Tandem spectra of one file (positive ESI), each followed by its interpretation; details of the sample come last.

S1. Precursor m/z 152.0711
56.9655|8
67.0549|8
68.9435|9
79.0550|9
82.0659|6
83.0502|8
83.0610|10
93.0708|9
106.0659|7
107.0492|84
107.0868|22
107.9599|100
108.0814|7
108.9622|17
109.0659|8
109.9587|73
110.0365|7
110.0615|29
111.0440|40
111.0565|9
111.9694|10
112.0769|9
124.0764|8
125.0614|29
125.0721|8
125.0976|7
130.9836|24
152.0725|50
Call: Losses from the precursor: HCN to 125.0614, C2H2O to 110.0615, CH3NO to 107.0492. By mass alone: 124.0764 C7H10NO+, 112.0769 C6H10NO+, 111.0565 C5H7N2O+, 109.0659 C7H9O+, 108.0814 C7H10N+, 106.0659 C7H8N+, 93.0708 C7H9+, 83.0610 C4H7N2+, 83.0502 C5H7O+, 82.0659 C5H8N+, 79.0550 C6H7+, 67.0549 C5H7+. Formula: undetermined. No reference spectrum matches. Elutes at 1.4 min.

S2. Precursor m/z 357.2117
70.0653|100 [C4H8N+]
71.0693|3
72.0815|5 [C4H10N+]
84.0813|11 [C5H10N+]
86.0973|17 [C5H12N+]
127.0884|13
129.0673|3
129.1039|14
132.1036|15
148.8582|3
155.0836|47
198.1274|3
203.1400|4 [C9H19N2O3+]
217.0850|4
226.1185|34 [C10H16N3O3+]
Call: Ion C16H29N4O5+, likely [M+H]+ of C16H28N4O5; structure open. Estimated probability 0.75. Elutes at 1.4 min.

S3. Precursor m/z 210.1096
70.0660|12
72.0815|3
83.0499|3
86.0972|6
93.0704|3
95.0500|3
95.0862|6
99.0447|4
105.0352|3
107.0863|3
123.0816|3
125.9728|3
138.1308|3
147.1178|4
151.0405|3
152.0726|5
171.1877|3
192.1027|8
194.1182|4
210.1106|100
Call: By mass alone: 147.1178 C11H15+, 95.0862 C7H11+, 86.0972 C5H12N+, 83.0499 C5H7O+, 72.0815 C4H10N+, 70.0660 C4H8N+. Often a marker: 86.0972 (leucine or isoleucine immonium), 70.0660 (proline immonium); isomers are possible. Formula: undetermined. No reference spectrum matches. Elutes at 1.8 min.

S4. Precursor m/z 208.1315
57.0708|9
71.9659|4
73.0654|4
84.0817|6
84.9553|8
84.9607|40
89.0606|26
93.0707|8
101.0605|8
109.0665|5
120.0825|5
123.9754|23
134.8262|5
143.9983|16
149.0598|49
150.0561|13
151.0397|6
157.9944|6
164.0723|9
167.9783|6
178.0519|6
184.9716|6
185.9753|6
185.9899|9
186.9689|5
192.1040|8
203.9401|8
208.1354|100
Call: By mass alone: 101.0605 C5H9O2+, 89.0606 C4H9O2+, 84.0817 C5H10N+, 73.0654 C4H9O+, 57.0708 C4H9+. Often a marker: 89.0606 (polyethylene glycol unit); isomers are possible. Formula: undetermined. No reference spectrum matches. Elutes at 2.1 min.

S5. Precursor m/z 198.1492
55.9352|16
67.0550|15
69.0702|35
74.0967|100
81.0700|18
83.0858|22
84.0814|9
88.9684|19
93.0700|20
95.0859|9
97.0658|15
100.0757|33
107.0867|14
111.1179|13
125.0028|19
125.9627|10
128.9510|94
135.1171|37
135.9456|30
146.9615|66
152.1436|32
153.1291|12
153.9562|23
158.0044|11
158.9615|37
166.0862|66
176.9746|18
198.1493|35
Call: Ion formula probably C11H20NO2+. A better scan would help confirm this. Much of the strong signal is not assigned to this ion. Elutes at 2.2 min.

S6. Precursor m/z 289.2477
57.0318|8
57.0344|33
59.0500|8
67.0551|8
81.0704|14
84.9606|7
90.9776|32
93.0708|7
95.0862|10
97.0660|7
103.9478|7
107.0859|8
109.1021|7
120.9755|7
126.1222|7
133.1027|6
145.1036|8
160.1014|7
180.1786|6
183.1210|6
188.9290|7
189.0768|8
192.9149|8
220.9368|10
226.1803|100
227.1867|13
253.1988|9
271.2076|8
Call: By mass alone: 81.0704 C6H9+, 67.0551 C5H7+, 59.0500 C3H7O+, 57.0344 C3H5O+. Formula: undetermined. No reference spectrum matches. Elutes at 2.6 min.

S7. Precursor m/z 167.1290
59.0608|11 [C2H7N2+]
70.0654|6 [C4H8N+ (loss of C4H7N3)]
72.0811|10 [C4H10N+ (loss of C4H5N3)]
82.0660|7 [C5H8N+ (loss of C3H7N3)]
83.0613|10 [C4H7N2+ (loss of C4H8N2)]
84.0809|15 [C5H10N+ (loss of C3H5N3)]
84.9598|76
85.0760|9 [C4H9N2+ (loss of C4H6N2)]
97.0761|12 [C5H9N2+ (loss of C3H6N2)]
98.0714|8 [C4H8N3+ (loss of C4H7N)]
102.9703|21
109.0761|28 [C6H9N2+ (loss of C2H6N2)]
110.0718|7 [C5H8N3+ (loss of C3H7N)]
111.0918|43 [C6H11N2+ (loss of C2H4N2)]
112.0881|4 [C5H10N3+ (loss of C3H5N)]
120.9811|11
122.0714|6 [C6H8N3+ (loss of C2H7N)]
123.0932|5
124.0871|17 [C6H10N3+ (loss of C2H5N)]
125.0824|100 [C5H9N4+ (loss of C3H6)]
125.1074|5 [C7H13N2+ (loss of CH2N2)]
126.0567|6
126.0679|8
126.0873|6
126.1043|9
150.1046|19
152.1203|5
167.1293|14 [precursor]
Call: Ion formula probably C8H15N4+. Estimated probability 0.59. Elutes at 2.9 min.

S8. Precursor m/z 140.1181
56.0499|6 [C3H6N+ (loss of C4H8N2)]
57.0452|7 [C2H5N2+ (loss of C5H9N)]
58.0292|16
58.0655|6 [C3H8N+ (loss of C4H6N2)]
59.0607|5 [C2H7N2+ (loss of C5H7N)]
70.0653|5 [C4H8N+ (loss of C3H6N2)]
71.0606|5 [C3H7N2+ (loss of C4H7N)]
72.0810|7 [C4H10N+ (loss of C3H4N2)]
81.0448|5 [C4H5N2+ (loss of C3H9N)]
82.0653|6 [C5H8N+ (loss of C2H6N2)]
83.0604|6 [C4H7N2+ (loss of C3H7N)]
95.0604|6 [C5H7N2+ (loss of C2H7N)]
96.0808|5 [C6H10N+ (loss of CH4N2)]
97.0761|13 [C5H9N2+ (loss of C2H5N)]
98.0713|100 [C4H8N3+ (loss of C3H6)]
98.0964|5 [C6H12N+ (loss of CH2N2)]
99.0553|36
99.0742|5
99.0918|6 [C5H11N2+ (loss of C2H3N)]
111.0917|4 [C6H11N2+ (loss of CH3N)]
113.9638|9
116.9722|4
122.0714|54
123.0554|7
123.0744|4
123.0917|7 [C7H11N2+ (loss of NH3)]
131.9744|5
140.1183|13 [precursor]
Call: Ion C7H14N3+, likely [M+H]+ of C7H13N3; structure open. Estimated probability 0.85. Elutes at 3.1 min.

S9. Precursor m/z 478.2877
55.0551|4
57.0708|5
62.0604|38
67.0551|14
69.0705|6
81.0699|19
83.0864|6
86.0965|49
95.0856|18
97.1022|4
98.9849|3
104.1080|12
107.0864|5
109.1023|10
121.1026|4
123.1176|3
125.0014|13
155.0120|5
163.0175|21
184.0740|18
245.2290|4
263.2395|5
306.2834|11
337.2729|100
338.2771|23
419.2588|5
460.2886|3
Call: By mass alone: 109.1023 C8H13+, 107.0864 C8H11+, 104.1080 C5H14NO+, 95.0856 C7H11+, 86.0965 C5H12N+, 83.0864 C6H11+, 81.0699 C6H9+, 69.0705 C5H9+, 67.0551 C5H7+, 62.0604 C2H8NO+, 57.0708 C4H9+. Formula: undetermined. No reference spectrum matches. Elutes at 3.6 min.

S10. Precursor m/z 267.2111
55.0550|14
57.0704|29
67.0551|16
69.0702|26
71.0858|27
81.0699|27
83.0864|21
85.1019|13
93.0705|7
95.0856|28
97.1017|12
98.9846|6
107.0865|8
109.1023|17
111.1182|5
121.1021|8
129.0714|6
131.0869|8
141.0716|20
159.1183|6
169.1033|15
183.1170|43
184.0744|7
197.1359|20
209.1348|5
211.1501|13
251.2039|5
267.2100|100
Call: By mass alone: 131.0869 C10H11+, 121.1021 C9H13+, 111.1182 C8H15+, 109.1023 C8H13+, 107.0865 C8H11+, 97.1017 C7H13+, 95.0856 C7H11+, 93.0705 C7H9+, 85.1019 C6H13+, 83.0864 C6H11+, 81.0699 C6H9+, 71.0858 C5H11+, 69.0702 C5H9+, 67.0551 C5H7+, 57.0704 C4H9+, 55.0550 C4H7+. Formula: undetermined. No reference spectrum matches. Elutes at 4.0 min.

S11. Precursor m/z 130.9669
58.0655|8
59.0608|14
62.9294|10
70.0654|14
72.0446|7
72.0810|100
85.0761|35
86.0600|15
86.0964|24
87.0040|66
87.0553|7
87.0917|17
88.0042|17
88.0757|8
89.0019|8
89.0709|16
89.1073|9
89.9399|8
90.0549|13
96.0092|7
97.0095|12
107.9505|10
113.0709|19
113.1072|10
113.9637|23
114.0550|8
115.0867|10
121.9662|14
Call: Formula: undetermined. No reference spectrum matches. Elutes at 4.3 min.

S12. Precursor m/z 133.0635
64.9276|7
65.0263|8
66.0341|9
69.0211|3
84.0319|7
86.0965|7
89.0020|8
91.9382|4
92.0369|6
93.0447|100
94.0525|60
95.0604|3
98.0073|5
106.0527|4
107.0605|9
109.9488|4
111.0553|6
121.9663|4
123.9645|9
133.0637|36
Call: By mass alone: 86.0965 C5H12N+, 66.0341 C4H4N+. Formula: undetermined. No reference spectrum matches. Elutes at 5.8 min.

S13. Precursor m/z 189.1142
66.0341|5 [C4H4N+]
67.0294|43 [C3H3N2+]
80.0496|42 [C5H6N+]
81.0449|10 [C4H5N2+]
83.0605|7 [C4H7N2+]
95.0604|7 [C5H7N2+ (loss of C5H6N2)]
107.0605|28 [C6H7N2+ (loss of C4H6N2)]
108.0558|28 [C5H6N3+ (loss of C5H7N)]
109.0762|9 [C6H9N2+ (loss of C4H4N2)]
110.0715|7 [C5H8N3+ (loss of C5H5N)]
111.0794|6
120.0558|6 [C6H6N3+ (loss of C4H7N)]
121.9661|13
122.0714|17 [C6H8N3+ (loss of C4H5N)]
124.0872|31 [C6H10N3+ (loss of C4H3N)]
134.0712|5 [C7H8N3+ (loss of C3H5N)]
147.0667|19 [C7H7N4+ (loss of C3H6)]
147.0792|9
148.0743|11 [C7H8N4+•]
148.0870|43 [C8H10N3+ (loss of C2H3N)]
149.0823|100 [C7H9N4+ (loss of C3H4)]
150.0899|11 [C7H10N4+•]
161.0819|7 [C8H9N4+ (loss of C2H4)]
163.0979|10 [C8H11N4+ (loss of C2H2)]
167.0067|13
173.0821|13 [C9H9N4+ (loss of CH4)]
187.0980|10
189.1138|47 [precursor]
Call: Ion formula probably C10H13N4+. The call may need more than this one scan. Estimated probability 0.68. Elutes at 6.1 min.

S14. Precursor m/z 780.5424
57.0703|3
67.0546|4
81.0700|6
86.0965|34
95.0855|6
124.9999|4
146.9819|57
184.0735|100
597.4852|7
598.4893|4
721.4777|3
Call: By mass alone: 95.0855 C7H11+, 86.0965 C5H12N+, 81.0700 C6H9+. Formula: undetermined. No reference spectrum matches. Elutes at 6.1 min.

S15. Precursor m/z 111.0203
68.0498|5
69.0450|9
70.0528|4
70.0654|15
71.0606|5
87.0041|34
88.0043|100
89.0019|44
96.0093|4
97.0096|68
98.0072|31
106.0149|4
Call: Formula: undetermined. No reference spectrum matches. Elutes at 7.8 min.

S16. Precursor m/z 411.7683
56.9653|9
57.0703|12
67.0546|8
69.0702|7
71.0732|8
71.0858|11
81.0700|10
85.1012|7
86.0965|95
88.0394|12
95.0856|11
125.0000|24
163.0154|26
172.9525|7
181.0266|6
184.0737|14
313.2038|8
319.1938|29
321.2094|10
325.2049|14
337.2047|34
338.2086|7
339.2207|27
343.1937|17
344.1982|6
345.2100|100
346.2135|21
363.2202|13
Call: By mass alone: 95.0856 C7H11+, 88.0394 C3H6NO2+, 86.0965 C5H12N+, 85.1012 C6H13+, 81.0700 C6H9+, 71.0858 C5H11+, 69.0702 C5H9+, 67.0546 C5H7+, 57.0703 C4H9+. Formula: undetermined. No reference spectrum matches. Elutes at 7.8 min.

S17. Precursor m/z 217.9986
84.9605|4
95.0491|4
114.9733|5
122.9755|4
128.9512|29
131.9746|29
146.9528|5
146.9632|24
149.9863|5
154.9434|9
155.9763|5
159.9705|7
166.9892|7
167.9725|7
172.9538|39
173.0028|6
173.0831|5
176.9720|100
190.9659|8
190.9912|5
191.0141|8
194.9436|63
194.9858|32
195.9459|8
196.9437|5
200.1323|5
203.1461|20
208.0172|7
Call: Reads as inorganic or metal-containing ion. Estimated probability 0.80. Elutes at 8.3 min.

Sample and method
Sample origin: Mus musculus
Acquired on: Q-Exactive
Preparation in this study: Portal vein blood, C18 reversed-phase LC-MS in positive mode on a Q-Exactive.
Run details: genotype: LDLR knockout; material: portal vein blood; medium: high-fat diet; method: C18 reversed-phase, positive mode, Q-Exactive
Dataset: Mouse Blood Metabolites
MassIVE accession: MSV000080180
